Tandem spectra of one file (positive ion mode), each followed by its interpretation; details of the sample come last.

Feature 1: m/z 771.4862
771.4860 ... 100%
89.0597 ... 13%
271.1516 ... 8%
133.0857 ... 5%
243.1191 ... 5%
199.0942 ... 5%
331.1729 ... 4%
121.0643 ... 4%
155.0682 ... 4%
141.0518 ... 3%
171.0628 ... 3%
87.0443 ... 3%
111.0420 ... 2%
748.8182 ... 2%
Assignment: Best ion formula, uncertain: C39H72NaO13+. Estimated probability 0.52. It comes off at 6.8 min.
Peak formulas, by exact mass: 87.0443: C4H7O2+; 89.0597: C4H9O2+; 111.0420: C4H8NaO2+; 121.0643: C8H9O+; 133.0857: C6H13O3+; 141.0518: C5H10NaO3+; 155.0682: C6H12NaO3+; 171.0628: C6H12NaO4+; 199.0942: C8H16NaO4+; 271.1516: C12H24NaO5+; 331.1729: C14H28NaO7+; 771.4860: precursor
Chance of each structure for C39H72O13 [M+Na]+: CCCCCCCCCc1ccc(OCCOCCOCCOCCOCCOCCOCCOCCOCCOCCOCCOCCO)cc1, p=0.29; none of these, p=0.71

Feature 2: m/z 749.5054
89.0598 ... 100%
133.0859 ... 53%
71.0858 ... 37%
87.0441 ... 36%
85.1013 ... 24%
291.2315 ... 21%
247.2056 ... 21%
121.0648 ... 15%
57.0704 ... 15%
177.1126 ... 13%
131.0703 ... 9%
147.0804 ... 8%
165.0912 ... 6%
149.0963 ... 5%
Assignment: Tentatively CCCCCCCCCc1ccc(OCCOCCOCCOCCOCCOCCOCCOCCOCCOCCOCCOCCO)cc1 or a related isomer (C39H72O13, [M+H]+). Estimated probability 0.52. It comes off at 6.9 min.
Peak formulas, by exact mass: 57.0704: C4H9+; 71.0858: C5H11+; 85.1013: C6H13+; 87.0441: C4H7O2+; 89.0598: C4H9O2+; 121.0648: C8H9O+; 131.0703: C6H11O3+; 133.0859: C6H13O3+; 147.0804: C10H11O+; 149.0963: C10H13O+; 165.0912: C10H13O2+; 177.1126: C8H17O4+; 247.2056: C17H27O+; 291.2315: C19H31O2+
Chance of each structure for C39H72O13 [M+H]+: CCCCCCCCCc1ccc(OCCOCCOCCOCCOCCOCCOCCOCCOCCOCCOCCOCCO)cc1, p=0.38; none of these, p=0.62

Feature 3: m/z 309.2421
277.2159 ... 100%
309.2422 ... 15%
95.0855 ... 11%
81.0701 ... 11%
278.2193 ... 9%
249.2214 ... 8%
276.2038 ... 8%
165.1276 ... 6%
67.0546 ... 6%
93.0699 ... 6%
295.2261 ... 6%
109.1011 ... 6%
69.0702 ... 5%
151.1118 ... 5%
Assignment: Likely the lipid FA 18:3;O methyl ester (C19H32O3, [M+H]+). Estimated probability 0.72. It comes off at 7.0 min.
Peak formulas, by exact mass: 67.0546: C5H7+; 69.0702: C5H9+; 81.0701: C6H9+; 93.0699: C7H9+; 95.0855: C7H11+; 109.1011: C8H13+; 151.1118: C10H15O+; 165.1276: C11H17O+; 249.2214: C17H29O+ loss of C2H4O2; 277.2159: C18H29O2+ loss of CH4O; 295.2261: C18H31O3+ loss of CH2; 309.2422: precursor

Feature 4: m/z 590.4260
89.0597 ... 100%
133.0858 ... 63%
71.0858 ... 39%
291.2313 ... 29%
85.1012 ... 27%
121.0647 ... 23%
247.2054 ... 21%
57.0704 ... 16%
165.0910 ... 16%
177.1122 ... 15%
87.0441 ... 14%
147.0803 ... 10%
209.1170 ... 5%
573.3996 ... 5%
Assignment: Tentatively CCCCCCCCCc1ccc(OCCOCCOCCOCCOCCOCCOCCOCCO)cc1 or a related isomer (C31H56O9, [M+NH4]+). Estimated probability 0.52. It comes off at 6.9 min.
Peak formulas, by exact mass: 57.0704: C4H9+; 71.0858: C5H11+; 85.1012: C6H13+; 87.0441: C4H7O2+; 121.0647: C8H9O+; 147.0803: C10H11O+; 165.0910: C10H13O2+; 209.1170: C12H17O3+; 247.2054: C17H27O+; 291.2313: C19H31O2+; 573.3996: C31H57O9+ loss of NH3
Chance of each structure for C31H56O9 [M+NH4]+: CCCCCCCCCc1ccc(OCCOCCOCCOCCOCCOCCOCCOCCO)cc1, p=0.30; CCCCCCC(C)(C)c1ccc(OCCOCCOCCOCCOCCOCCOCCOCCO)cc1, p=0.20; none of these, p=0.50

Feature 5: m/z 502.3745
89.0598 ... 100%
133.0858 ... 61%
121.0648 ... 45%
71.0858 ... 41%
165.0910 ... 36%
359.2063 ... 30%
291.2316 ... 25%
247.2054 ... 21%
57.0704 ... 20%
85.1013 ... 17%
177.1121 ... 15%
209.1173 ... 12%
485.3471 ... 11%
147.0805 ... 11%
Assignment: Tentatively CCCCCCCCCc1ccc(OCCOCCOCCOCCOCCOCCO)cc1 or a related isomer (C27H48O7, [M+NH4]+). Class: Benzene and substituted derivatives. Estimated probability 0.51. It comes off at 6.9 min.
Peak formulas, by exact mass: 57.0704: C4H9+; 71.0858: C5H11+; 85.1013: C6H13+; 121.0648: C8H9O+; 147.0805: C10H11O+; 165.0910: C10H13O2+; 209.1173: C12H17O3+; 247.2054: C17H27O+; 359.2063: C18H31O7+; 485.3471: C27H49O7+ loss of NH3
Chance of each structure for C27H48O7 [M+NH4]+: CCCCCCC(C)(C)c1ccc(OCCOCCOCCOCCOCCOCCO)cc1, p=0.21; CCCCCCCCCc1ccc(OCCOCCOCCOCCOCCOCCO)cc1, p=0.14; none of these, p=0.65

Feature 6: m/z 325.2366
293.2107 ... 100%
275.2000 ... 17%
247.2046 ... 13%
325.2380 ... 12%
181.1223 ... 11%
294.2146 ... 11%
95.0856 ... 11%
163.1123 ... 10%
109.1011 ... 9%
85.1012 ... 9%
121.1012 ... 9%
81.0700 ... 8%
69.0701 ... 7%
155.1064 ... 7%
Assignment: C19H33O4+; most likely C19H32O4 as [M+H]+. No structure assigned. Estimated probability 0.85. It comes off at 7.0 min.
Peak formulas, by exact mass: 69.0701: C5H9+; 81.0700: C6H9+; 85.1012: C6H13+; 95.0856: C7H11+; 109.1011: C8H13+; 121.1012: C9H13+; 155.1064: C9H15O2+; 163.1123: C11H15O+; 181.1223: C11H17O2+; 275.2000: C18H27O2+ loss of CH6O2; 293.2107: C18H29O3+ loss of CH4O; 325.2380: precursor

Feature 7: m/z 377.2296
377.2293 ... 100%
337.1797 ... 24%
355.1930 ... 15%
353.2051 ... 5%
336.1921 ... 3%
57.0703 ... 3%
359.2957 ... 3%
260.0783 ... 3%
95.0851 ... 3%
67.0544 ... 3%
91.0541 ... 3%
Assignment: Ion formula C20H34NaO5+; adduct and structure open. Another ion of the same compound would help confirm this. It comes off at 6.9 min.

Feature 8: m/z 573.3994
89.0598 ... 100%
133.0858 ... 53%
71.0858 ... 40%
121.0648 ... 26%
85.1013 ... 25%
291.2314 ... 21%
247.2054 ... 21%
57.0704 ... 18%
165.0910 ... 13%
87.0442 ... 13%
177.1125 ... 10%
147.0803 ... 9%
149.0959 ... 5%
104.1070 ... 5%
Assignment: Tentatively CCCCCCCCCc1ccc(OCCOCCOCCOCCOCCOCCOCCOCCO)cc1 or a related isomer (C31H56O9, [M+H]+). Estimated probability 0.53. It comes off at 6.9 min.
Peak formulas, by exact mass: 57.0704: C4H9+; 71.0858: C5H11+; 85.1013: C6H13+; 87.0442: C4H7O2+; 121.0648: C8H9O+; 147.0803: C10H11O+; 149.0959: C10H13O+; 165.0910: C10H13O2+; 247.2054: C17H27O+; 291.2314: C19H31O2+
Chance of each structure for C31H56O9 [M+H]+: CCCCCCCCCc1ccc(OCCOCCOCCOCCOCCOCCOCCOCCO)cc1, p=0.36; CCCCCCC(C)(C)c1ccc(OCCOCCOCCOCCOCCOCCOCCOCCO)cc1, p=0.04; CCCCC(CCCC)c1ccc(OCCOCCOCCOCCOCCOCCOCCOCCO)cc1, p=0.03; none of these, p=0.57

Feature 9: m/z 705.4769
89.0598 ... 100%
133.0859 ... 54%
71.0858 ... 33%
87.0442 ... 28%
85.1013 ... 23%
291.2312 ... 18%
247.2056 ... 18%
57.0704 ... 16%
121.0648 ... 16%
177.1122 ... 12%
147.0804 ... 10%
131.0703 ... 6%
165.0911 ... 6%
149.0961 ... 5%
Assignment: Tentatively CCCCCCCCCc1ccc(OCCOCCOCCOCCOCCOCCOCCOCCOCCOCCOCCO)cc1 or a related isomer (C37H68O12, [M+H]+). Estimated probability 0.52. It comes off at 6.8 min.
Peak formulas, by exact mass: 57.0704: C4H9+; 71.0858: C5H11+; 85.1013: C6H13+; 87.0442: C4H7O2+; 89.0598: C4H9O2+; 121.0648: C8H9O+; 131.0703: C6H11O3+; 133.0859: C6H13O3+; 147.0804: C10H11O+; 149.0961: C10H13O+; 165.0911: C10H13O2+; 177.1122: C8H17O4+; 247.2056: C17H27O+; 291.2312: C19H31O2+
Chance of each structure for C37H68O12 [M+H]+: CCCCCCCCCc1ccc(OCCOCCOCCOCCOCCOCCOCCOCCOCCOCCOCCO)cc1, p=0.38; CCCCCCC(C)(C)c1ccc(OCCOCCOCCOCCOCCOCCOCCOCCOCCOCCOCCO)cc1, p=0.04; CCC(C)CCC(CC)c1ccc(OCCOCCOCCOCCOCCOCCOCCOCCOCCOCCOCCO)cc1, p=0.03; none of these, p=0.55

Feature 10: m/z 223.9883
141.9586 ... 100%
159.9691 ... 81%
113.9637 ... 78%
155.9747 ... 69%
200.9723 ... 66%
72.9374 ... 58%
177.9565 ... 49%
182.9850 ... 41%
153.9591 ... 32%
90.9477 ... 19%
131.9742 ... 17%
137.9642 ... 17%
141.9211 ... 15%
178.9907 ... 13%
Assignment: Reads as inorganic or metal-containing ion. Estimated probability 0.80. It comes off at 7.0 min.

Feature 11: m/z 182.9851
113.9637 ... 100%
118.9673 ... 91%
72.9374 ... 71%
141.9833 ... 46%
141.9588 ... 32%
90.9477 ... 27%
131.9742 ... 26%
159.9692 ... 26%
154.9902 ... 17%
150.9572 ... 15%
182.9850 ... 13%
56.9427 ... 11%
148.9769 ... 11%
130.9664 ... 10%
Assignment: Reads as inorganic or metal-containing ion. Estimated probability 0.80. It comes off at 7.0 min.

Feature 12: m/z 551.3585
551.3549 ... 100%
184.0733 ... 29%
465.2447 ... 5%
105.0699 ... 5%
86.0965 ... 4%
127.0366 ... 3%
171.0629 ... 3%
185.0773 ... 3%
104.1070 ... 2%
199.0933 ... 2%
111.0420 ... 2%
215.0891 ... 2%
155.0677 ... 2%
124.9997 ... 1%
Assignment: Low-mass fragments fit 105.0699 C8H9+, 104.1070 C5H14NO+, 86.0965 C5H12N+. It comes off at 6.9 min.

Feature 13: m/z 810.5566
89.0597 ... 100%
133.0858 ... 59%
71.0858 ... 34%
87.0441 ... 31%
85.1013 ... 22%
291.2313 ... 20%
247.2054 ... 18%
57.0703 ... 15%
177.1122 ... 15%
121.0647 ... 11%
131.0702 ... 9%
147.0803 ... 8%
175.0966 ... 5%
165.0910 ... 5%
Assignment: Tentatively CCCCCCCCCc1ccc(OCCOCCOCCOCCOCCOCCOCCOCCOCCOCCOCCOCCOCCO)cc1 or a related isomer (C41H76O14, [M+NH4]+). Estimated probability 0.52. It comes off at 6.8 min.
Peak formulas, by exact mass: 57.0703: C4H9+; 71.0858: C5H11+; 85.1013: C6H13+; 87.0441: C4H7O2+; 89.0597: C4H9O2+; 121.0647: C8H9O+; 131.0702: C6H11O3+; 133.0858: C6H13O3+; 147.0803: C10H11O+; 165.0910: C10H13O2+; 175.0966: C8H15O4+; 177.1122: C8H17O4+; 247.2054: C17H27O+; 291.2313: C19H31O2+
Chance of each structure for C41H76O14 [M+NH4]+: CCCCCCCCCc1ccc(OCCOCCOCCOCCOCCOCCOCCOCCOCCOCCOCCOCCOCCO)cc1, p=0.23; CCCCCCC(C)(C)c1ccc(OCCOCCOCCOCCOCCOCCOCCOCCOCCOCCOCCOCCOCCO)cc1, p=0.05; CCC(C)CCC(CC)c1ccc(OCCOCCOCCOCCOCCOCCOCCOCCOCCOCCOCCOCCOCCO)cc1, p=0.05; CCCCCC(C)(CC)c1ccc(OCCOCCOCCOCCOCCOCCOCCOCCOCCOCCOCCOCCOCCO)cc1, p=0.03; none of these, p=0.64

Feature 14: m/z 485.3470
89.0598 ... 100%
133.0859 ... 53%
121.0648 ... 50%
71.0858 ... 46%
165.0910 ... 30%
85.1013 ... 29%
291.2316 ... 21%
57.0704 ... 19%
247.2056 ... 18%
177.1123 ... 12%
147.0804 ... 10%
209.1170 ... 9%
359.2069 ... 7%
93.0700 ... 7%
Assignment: Tentatively CCCCCCCCCc1ccc(OCCOCCOCCOCCOCCOCCO)cc1 or a related isomer (C27H48O7, [M+H]+). Class: Phenol ethers. Estimated probability 0.53. It comes off at 6.9 min.
Peak formulas, by exact mass: 57.0704: C4H9+; 71.0858: C5H11+; 85.1013: C6H13+; 93.0700: C7H9+; 121.0648: C8H9O+; 147.0804: C10H11O+; 165.0910: C10H13O2+; 209.1170: C12H17O3+; 247.2056: C17H27O+; 291.2316: C19H31O2+; 359.2069: C18H31O7+
Chance of each structure for C27H48O7 [M+H]+: CCCCCCCCCc1ccc(OCCOCCOCCOCCOCCOCCO)cc1, p=0.32; CCCCCCC(C)(C)c1ccc(OCCOCCOCCOCCOCCOCCO)cc1, p=0.12; CCC(C)CCC(CC)c1ccc(OCCOCCOCCOCCOCCOCCO)cc1, p=0.04; none of these, p=0.52

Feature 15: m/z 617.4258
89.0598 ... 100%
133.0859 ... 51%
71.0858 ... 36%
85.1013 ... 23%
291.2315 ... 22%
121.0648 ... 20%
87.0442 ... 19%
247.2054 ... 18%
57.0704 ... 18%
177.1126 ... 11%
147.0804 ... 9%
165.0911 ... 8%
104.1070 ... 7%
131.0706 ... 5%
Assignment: [M+H]+ of C33H60O10, probably Nonoxynol-9, CCCCCCCCCc1ccc(OCCOCCOCCOCCOCCOCCOCCOCCOCCO)cc1. Estimated probability 0.75. It comes off at 6.9 min.
Peak formulas, by exact mass: 57.0704: C4H9+ from *CCCC; 71.0858: C5H11+ from *CCCCC; 85.1013: C6H13+ from *CCCCCC; 87.0442: C4H7O2+; 89.0598: C4H9O2+ from *CCOCCO; 121.0648: C8H9O+; 131.0706: C6H11O3+; 133.0859: C6H13O3+ from *CCOCCOCCO; 147.0804: C10H11O+; 165.0911: C10H13O2+; 177.1126: C8H17O4+ from *CCOCCOCCOCCO; 247.2054: C17H27O+ from *CCOc1ccc(CCCCCCCCC)cc1; 291.2315: C19H31O2+ from *CCOCCOc1ccc(CCCCCCCCC)cc1
Chance of each structure for C33H60O10 [M+H]+: Nonoxynol-9, CCCCCCCCCc1ccc(OCCOCCOCCOCCOCCOCCOCCOCCOCCO)cc1, p=0.75; CCC(C)CC(C)(CC)c1ccc(OCCOCCOCCOCCOCCOCCOCCOCCOCCO)cc1, p=0.04; none of these, p=0.21

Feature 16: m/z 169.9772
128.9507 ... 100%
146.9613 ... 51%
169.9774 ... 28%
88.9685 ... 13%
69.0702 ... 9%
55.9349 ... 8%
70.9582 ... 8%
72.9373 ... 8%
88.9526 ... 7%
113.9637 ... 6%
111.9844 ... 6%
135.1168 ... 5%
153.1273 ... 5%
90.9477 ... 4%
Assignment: Reads as inorganic or metal-containing ion. Estimated probability 0.80. It comes off at 6.9 min.

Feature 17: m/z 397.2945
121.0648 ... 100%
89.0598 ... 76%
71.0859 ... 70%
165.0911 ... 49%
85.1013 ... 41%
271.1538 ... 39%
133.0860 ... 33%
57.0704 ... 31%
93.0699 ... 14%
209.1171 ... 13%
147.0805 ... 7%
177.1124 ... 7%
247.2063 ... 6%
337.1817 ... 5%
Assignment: Tentatively nonoxynol 4, CCCCCCCCCc1ccc(OCCOCCOCCOCCO)cc1 or a related isomer (C23H40O5, [M+H]+). Estimated probability 0.51. It comes off at 6.9 min.
Peak formulas, by exact mass: 57.0704: C4H9+; 71.0859: C5H11+; 85.1013: C6H13+; 93.0699: C7H9+; 121.0648: C8H9O+; 147.0805: C10H11O+; 165.0911: C10H13O2+; 209.1171: C12H17O3+; 247.2063: C17H27O+; 271.1538: C14H23O5+
Chance of each structure for C23H40O5 [M+H]+: CCCCCCC(C)(C)c1ccc(OCCOCCOCCOCCO)cc1, p=0.17; nonoxynol 4, CCCCCCCCCc1ccc(OCCOCCOCCOCCO)cc1, p=0.15; none of these, p=0.68

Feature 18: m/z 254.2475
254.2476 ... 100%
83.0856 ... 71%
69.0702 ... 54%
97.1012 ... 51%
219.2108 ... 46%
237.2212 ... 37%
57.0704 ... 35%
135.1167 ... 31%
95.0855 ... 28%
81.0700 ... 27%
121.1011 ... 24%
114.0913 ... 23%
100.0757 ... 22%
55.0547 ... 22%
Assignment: C16H32NO+; most likely C16H31NO as [M+H]+. No structure assigned. Class: Fatty Acyls. Estimated probability 0.75. It comes off at 7.0 min.
Peak formulas, by exact mass: 55.0547: C4H7+; 57.0704: C4H9+; 69.0702: C5H9+; 81.0700: C6H9+; 83.0856: C6H11+; 95.0855: C7H11+; 97.1012: C7H13+; 100.0757: C5H10NO+; 114.0913: C6H12NO+; 121.1011: C9H13+; 135.1167: C10H15+; 219.2108: C16H27+ loss of H2O + NH3; 237.2212: C16H29O+ loss of NH3; 254.2476: precursor

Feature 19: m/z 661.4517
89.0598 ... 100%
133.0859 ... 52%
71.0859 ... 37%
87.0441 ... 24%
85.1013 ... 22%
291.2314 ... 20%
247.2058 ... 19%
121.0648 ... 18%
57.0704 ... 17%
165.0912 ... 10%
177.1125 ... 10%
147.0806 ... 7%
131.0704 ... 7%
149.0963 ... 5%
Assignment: Tentatively CCCCCCCCCc1ccc(OCCOCCOCCOCCOCCOCCOCCOCCOCCOCCO)cc1 or a related isomer (C35H64O11, [M+H]+). Estimated probability 0.52. It comes off at 6.9 min.
Peak formulas, by exact mass: 57.0704: C4H9+; 71.0859: C5H11+; 85.1013: C6H13+; 87.0441: C4H7O2+; 89.0598: C4H9O2+; 121.0648: C8H9O+; 131.0704: C6H11O3+; 133.0859: C6H13O3+; 147.0806: C10H11O+; 149.0963: C10H13O+; 165.0912: C10H13O2+; 177.1125: C8H17O4+; 247.2058: C17H27O+; 291.2314: C19H31O2+
Chance of each structure for C35H64O11 [M+H]+: CCCCCCCCCc1ccc(OCCOCCOCCOCCOCCOCCOCCOCCOCCOCCO)cc1, p=0.41; CCCCCCCCCc1ccccc1OCCOCCOCCOCCOCCOCCOCCOCCOCCOCCO, p=0.04; none of these, p=0.55

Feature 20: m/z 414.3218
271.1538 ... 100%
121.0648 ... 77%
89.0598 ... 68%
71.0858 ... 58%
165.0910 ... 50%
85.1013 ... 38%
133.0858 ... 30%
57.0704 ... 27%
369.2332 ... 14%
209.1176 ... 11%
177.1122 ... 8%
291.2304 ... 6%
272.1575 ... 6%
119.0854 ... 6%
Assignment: Tentatively nonoxynol 4, CCCCCCCCCc1ccc(OCCOCCOCCOCCO)cc1 or a related isomer (C23H40O5, [M+NH4]+). Estimated probability 0.51. It comes off at 6.9 min.
Peak formulas, by exact mass: 57.0704: C4H9+; 71.0858: C5H11+; 85.1013: C6H13+; 119.0854: C9H11+; 121.0648: C8H9O+; 165.0910: C10H13O2+; 209.1176: C12H17O3+; 271.1538: C14H23O5+
Chance of each structure for C23H40O5 [M+NH4]+: CCCCCCC(C)(C)c1ccc(OCCOCCOCCOCCO)cc1, p=0.30; nonoxynol 4, CCCCCCCCCc1ccc(OCCOCCOCCOCCO)cc1, p=0.19; none of these, p=0.51

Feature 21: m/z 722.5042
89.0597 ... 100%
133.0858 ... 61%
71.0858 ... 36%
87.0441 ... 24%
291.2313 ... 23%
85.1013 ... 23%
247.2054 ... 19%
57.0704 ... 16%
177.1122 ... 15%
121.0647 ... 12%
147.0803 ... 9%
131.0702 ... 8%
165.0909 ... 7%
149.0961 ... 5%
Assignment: Tentatively CCCCCCCCCc1ccc(OCCOCCOCCOCCOCCOCCOCCOCCOCCOCCOCCO)cc1 or a related isomer (C37H68O12, [M+NH4]+). Estimated probability 0.53. It comes off at 6.8 min.
Peak formulas, by exact mass: 57.0704: C4H9+; 71.0858: C5H11+; 85.1013: C6H13+; 87.0441: C4H7O2+; 89.0597: C4H9O2+; 121.0647: C8H9O+; 131.0702: C6H11O3+; 133.0858: C6H13O3+; 147.0803: C10H11O+; 149.0961: C10H13O+; 165.0909: C10H13O2+; 177.1122: C8H17O4+; 247.2054: C17H27O+; 291.2313: C19H31O2+
Chance of each structure for C37H68O12 [M+NH4]+: CCCCCCCCCc1ccc(OCCOCCOCCOCCOCCOCCOCCOCCOCCOCCOCCO)cc1, p=0.37; CCCCCCC(C)(C)c1ccc(OCCOCCOCCOCCOCCOCCOCCOCCOCCOCCOCCO)cc1, p=0.11; CCC(C)CCC(CC)c1ccc(OCCOCCOCCOCCOCCOCCOCCOCCOCCOCCOCCO)cc1, p=0.06; none of these, p=0.46

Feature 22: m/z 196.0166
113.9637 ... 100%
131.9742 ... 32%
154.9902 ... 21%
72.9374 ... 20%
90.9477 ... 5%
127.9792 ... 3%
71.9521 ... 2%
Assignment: Reads as inorganic or metal-containing ion. Estimated probability 0.80. It comes off at 7.0 min.

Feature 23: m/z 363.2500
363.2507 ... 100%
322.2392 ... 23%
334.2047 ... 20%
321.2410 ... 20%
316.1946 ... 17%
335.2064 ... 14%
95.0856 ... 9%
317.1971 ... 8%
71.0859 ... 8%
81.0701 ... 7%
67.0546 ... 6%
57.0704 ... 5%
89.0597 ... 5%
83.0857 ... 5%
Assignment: Best ion formula, uncertain: C20H36NaO4+. Another ion of the same compound would help confirm this. It comes off at 6.9 min.

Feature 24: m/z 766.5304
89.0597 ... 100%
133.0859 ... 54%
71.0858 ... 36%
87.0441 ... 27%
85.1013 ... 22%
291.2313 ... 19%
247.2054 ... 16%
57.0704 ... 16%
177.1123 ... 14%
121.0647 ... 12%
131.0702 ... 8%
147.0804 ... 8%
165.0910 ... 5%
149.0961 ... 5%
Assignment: Tentatively CCCCCCCCCc1ccc(OCCOCCOCCOCCOCCOCCOCCOCCOCCOCCOCCOCCO)cc1 or a related isomer (C39H72O13, [M+NH4]+). Estimated probability 0.52. It comes off at 6.8 min.
Peak formulas, by exact mass: 57.0704: C4H9+; 71.0858: C5H11+; 85.1013: C6H13+; 87.0441: C4H7O2+; 89.0597: C4H9O2+; 121.0647: C8H9O+; 131.0702: C6H11O3+; 133.0859: C6H13O3+; 147.0804: C10H11O+; 149.0961: C10H13O+; 165.0910: C10H13O2+; 177.1123: C8H17O4+; 247.2054: C17H27O+; 291.2313: C19H31O2+
Chance of each structure for C39H72O13 [M+NH4]+: CCCCCCCCCc1ccc(OCCOCCOCCOCCOCCOCCOCCOCCOCCOCCOCCOCCO)cc1, p=0.33; CCCCCCC(C)(C)c1ccc(OCCOCCOCCOCCOCCOCCOCCOCCOCCOCCOCCOCCO)cc1, p=0.04; none of these, p=0.63

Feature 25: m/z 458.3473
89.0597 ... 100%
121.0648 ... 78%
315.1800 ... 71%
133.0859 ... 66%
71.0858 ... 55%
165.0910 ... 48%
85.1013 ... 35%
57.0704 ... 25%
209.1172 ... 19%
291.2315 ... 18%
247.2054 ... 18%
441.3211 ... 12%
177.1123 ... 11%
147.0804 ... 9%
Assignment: Tentatively CCCCCCCCCc1ccc(OCCOCCOCCOCCOCCO)cc1 or a related isomer (C25H44O6, [M+NH4]+). Estimated probability 0.51. It comes off at 6.9 min.
Peak formulas, by exact mass: 57.0704: C4H9+; 71.0858: C5H11+; 85.1013: C6H13+; 121.0648: C8H9O+; 147.0804: C10H11O+; 165.0910: C10H13O2+; 209.1172: C12H17O3+; 247.2054: C17H27O+; 315.1800: C16H27O6+; 441.3211: C25H45O6+ loss of NH3
Chance of each structure for C25H44O6 [M+NH4]+: CCCCCCC(C)(C)c1ccc(OCCOCCOCCOCCOCCO)cc1, p=0.28; CCCCCCCCCc1ccc(OCCOCCOCCOCCOCCO)cc1, p=0.14; none of these, p=0.58

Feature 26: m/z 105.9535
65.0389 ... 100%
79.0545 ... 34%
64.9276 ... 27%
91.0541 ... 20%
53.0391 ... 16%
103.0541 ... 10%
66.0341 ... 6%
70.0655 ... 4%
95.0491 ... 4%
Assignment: Unassigned. It comes off at 7.0 min.

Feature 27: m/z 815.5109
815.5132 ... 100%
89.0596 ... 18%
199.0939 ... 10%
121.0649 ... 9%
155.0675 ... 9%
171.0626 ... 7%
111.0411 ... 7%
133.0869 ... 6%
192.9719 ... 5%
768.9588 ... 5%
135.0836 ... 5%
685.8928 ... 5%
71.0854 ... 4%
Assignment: C41H76NaO14+; most likely C41H76O14 as [M+Na]+. No structure assigned. This scan alone may not settle the call. Estimated probability 0.87. It comes off at 6.8 min.
Peak formulas, by exact mass: 71.0854: C5H11+; 89.0596: C4H9O2+; 111.0411: C4H8NaO2+; 121.0649: C8H9O+; 133.0869: C6H13O3+; 155.0675: C6H12NaO3+; 171.0626: C6H12NaO4+; 199.0939: C8H16NaO4+; 815.5132: precursor
Chance of each structure for C41H76O14 [M+Na]+: CCCCCCCCCc1ccc(OCCOCCOCCOCCOCCOCCOCCOCCOCCOCCOCCOCCOCCO)cc1, p=0.26; CCCCCCC(C)(C)c1ccc(OCCOCCOCCOCCOCCOCCOCCOCCOCCOCCOCCOCCOCCO)cc1, p=0.08; none of these, p=0.66

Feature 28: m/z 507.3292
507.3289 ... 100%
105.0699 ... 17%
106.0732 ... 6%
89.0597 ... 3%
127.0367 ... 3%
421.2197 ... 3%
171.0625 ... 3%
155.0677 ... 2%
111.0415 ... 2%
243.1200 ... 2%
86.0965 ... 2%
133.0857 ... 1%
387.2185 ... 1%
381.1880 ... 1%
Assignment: Tentatively CCCCCCCCCc1ccc(OCCOCCOCCOCCOCCOCCO)cc1 or a related isomer (C27H48O7, [M+Na]+). Another ion of the same compound would help confirm this. Estimated probability 0.50. It comes off at 6.9 min.
Peak formulas, by exact mass: 105.0699: C8H9+; 111.0415: C4H8NaO2+; 127.0367: C4H8NaO3+; 155.0677: C6H12NaO3+; 171.0625: C6H12NaO4+; 243.1200: C10H20NaO5+; 421.2197: C21H34NaO7+ loss of C6H14; 507.3289: precursor

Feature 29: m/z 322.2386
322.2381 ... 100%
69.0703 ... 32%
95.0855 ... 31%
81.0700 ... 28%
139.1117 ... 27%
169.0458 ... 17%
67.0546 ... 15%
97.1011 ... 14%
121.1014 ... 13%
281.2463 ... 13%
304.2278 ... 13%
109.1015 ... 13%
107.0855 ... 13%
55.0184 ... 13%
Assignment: Precursor loses H2O to 304.2278. Candidate ion formulas, none certain: C19H32NO3+, score 0.76. Top candidate: [M+H]+ of C19H31NO3. If C19H32NO3+: fragment formulas: 304.2278 C19H30NO2+, 139.1117 C9H15O+, 121.1014 C9H13+, 109.1015 C8H13+, 107.0855 C8H11+, 97.1011 C7H13+, 95.0855 C7H11+, 81.0700 C6H9+, 69.0703 C5H9+, 67.0546 C5H7+, 55.0184 C3H3O+. It comes off at 6.9 min.

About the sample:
Source: Mus musculus
MS platform: Q Exactive
Preparation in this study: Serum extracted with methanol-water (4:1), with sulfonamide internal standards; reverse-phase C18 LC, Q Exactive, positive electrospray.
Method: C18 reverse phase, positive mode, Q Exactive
Extract: methanol-water (4:1)
Treatment: sleep deprivation
Strain: C57BL/6N
Material: serum
Project: ONR Primary - plasma
